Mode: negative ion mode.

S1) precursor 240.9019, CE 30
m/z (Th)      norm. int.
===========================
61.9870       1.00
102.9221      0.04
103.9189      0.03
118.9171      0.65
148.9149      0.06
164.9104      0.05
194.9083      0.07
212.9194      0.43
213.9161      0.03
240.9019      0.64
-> Reads as inorganic or metal-containing ion. Estimated probability 0.80. Eluted at 2.9 min.

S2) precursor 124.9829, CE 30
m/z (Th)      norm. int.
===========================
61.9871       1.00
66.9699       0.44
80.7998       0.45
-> Reads as inorganic or metal-containing ion. This scan alone may not settle the call. Estimated probability 0.78. Eluted at 2.9 min.

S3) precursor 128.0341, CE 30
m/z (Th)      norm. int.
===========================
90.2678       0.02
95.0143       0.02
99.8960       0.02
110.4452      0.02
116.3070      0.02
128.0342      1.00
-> Ion formula probably C5H6NO3-. This scan alone may not settle the call. Eluted at 2.9 min.

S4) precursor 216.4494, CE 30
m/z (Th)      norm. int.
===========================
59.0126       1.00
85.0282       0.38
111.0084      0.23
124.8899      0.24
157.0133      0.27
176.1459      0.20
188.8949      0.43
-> Not annotated. Eluted at 2.9 min.

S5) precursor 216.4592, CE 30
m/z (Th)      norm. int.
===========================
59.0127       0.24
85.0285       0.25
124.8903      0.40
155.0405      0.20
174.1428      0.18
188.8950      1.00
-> No annotation. Eluted at 3.0 min.

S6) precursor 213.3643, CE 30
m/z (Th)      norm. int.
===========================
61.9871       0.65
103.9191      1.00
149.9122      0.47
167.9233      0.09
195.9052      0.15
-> Reads as inorganic or metal-containing ion. Estimated probability 0.80. Eluted at 3.0 min.

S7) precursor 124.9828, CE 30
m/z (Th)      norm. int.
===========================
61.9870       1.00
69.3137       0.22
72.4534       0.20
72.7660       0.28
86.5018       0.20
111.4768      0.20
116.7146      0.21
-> Reads as inorganic or metal-containing ion. This scan alone may not settle the call. Estimated probability 0.78. Eluted at 3.0 min.

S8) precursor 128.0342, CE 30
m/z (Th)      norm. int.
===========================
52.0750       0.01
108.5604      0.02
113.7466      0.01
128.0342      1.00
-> Ion formula probably C5H6NO3-. This scan alone may not settle the call. Eluted at 3.0 min.

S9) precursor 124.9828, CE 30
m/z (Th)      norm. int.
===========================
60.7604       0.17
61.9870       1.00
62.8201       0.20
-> Reads as inorganic or metal-containing ion. This scan alone may not settle the call. Estimated probability 0.78. Eluted at 3.0 min.

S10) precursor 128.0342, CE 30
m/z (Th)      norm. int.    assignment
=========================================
79.2364       0.01
82.0286       0.02          C4H4NO- (CH2O2 lost)
128.0342      1.00          C5H6NO3- (precursor)
-> Ion formula C5H6NO3-; adduct and structure open. This scan alone may not settle the call. Estimated probability 0.92. Eluted at 3.0 min.

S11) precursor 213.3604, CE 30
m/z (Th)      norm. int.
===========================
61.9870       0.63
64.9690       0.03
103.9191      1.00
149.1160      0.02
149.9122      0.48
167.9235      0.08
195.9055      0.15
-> Reads as inorganic or metal-containing ion. Estimated probability 0.80. The spectrum may be mixed. Eluted at 3.1 min.

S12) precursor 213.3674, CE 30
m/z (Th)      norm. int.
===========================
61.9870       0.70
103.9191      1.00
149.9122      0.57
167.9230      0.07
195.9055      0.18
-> Reads as inorganic or metal-containing ion. Estimated probability 0.80. The spectrum may be mixed. Eluted at 3.1 min.

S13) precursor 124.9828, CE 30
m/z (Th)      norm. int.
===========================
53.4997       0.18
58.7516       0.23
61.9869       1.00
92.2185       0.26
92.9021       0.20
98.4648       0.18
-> Reads as inorganic or metal-containing ion. This scan alone may not settle the call. Estimated probability 0.78. Eluted at 3.1 min.

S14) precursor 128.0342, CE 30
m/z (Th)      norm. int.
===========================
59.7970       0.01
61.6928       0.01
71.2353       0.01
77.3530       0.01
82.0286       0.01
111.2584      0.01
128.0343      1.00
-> Ion formula probably C5H6NO3-. This scan alone may not settle the call. Eluted at 3.1 min.

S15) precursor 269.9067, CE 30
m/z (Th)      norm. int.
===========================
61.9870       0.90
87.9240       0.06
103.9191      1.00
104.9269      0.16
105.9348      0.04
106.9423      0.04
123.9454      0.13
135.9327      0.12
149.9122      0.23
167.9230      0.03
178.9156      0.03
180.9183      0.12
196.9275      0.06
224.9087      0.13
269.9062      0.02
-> Reads as inorganic or metal-containing ion. Estimated probability 0.80. Eluted at 3.1 min.

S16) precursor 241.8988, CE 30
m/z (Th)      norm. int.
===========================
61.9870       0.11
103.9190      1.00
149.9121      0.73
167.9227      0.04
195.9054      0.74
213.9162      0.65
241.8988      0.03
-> Reads as inorganic or metal-containing ion. Estimated probability 0.80. Eluted at 3.1 min.

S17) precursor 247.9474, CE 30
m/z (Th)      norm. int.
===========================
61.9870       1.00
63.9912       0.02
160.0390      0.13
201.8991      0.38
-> Reads as inorganic or metal-containing ion. Estimated probability 0.80. Eluted at 3.1 min.

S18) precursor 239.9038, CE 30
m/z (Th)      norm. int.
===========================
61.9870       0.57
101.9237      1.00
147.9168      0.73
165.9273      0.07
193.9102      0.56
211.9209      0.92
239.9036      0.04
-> Reads as inorganic or metal-containing ion. Estimated probability 0.80. Eluted at 3.1 min.

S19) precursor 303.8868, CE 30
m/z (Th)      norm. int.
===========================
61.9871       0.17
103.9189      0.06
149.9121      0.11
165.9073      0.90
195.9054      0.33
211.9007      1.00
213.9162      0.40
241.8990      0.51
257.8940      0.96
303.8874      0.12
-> Reads as inorganic or metal-containing ion. Estimated probability 0.80. Eluted at 3.1 min.

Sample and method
Species: Arabidopsis thaliana
Instrument: Thermo Q Exactive HF hybrid Orbitrap
Material: plant tissue
Method: HILIC amide, negative mode
Study: Arabidopsis Nit1 knockout metabolomics
